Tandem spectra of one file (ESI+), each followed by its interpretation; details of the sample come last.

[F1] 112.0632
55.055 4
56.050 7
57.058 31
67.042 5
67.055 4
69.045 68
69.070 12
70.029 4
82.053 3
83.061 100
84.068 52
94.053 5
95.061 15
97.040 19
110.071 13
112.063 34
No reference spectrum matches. Formula: undetermined. Neutral losses: CO to 84.068. Fragments with one fitting formula: 97.040 C4H5N2O+, 95.061 C5H7N2+, 83.061 C4H7N2+, 69.045 C3H5N2+, 56.050 C3H6N+. RT = 0.5 min

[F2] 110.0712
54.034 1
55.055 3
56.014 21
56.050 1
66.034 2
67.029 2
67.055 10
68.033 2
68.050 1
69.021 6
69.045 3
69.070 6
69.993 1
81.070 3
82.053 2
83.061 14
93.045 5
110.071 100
C5H8N3+; most likely C5H7N3 as [M+H]+. No structure assigned. RT = 0.5 min

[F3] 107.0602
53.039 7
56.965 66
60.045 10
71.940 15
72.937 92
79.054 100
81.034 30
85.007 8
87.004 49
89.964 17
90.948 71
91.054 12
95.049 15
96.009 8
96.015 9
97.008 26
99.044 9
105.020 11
Composition C6H7N2+; not identified further. This scan alone may not settle the call. Much of the strong signal is not assigned to this ion. RT = 0.5 min

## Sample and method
Organism: Homo sapiens
MS platform: Q Exactive
Preparation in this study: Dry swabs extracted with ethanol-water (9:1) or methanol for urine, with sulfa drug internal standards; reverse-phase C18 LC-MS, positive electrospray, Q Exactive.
Sample: clinical group: healthy; extract: ethanol-water (9:1); method: C18 positive ESI, Q Exactive; material: oral cavity
Project: Amerindians UrbanizationGradient
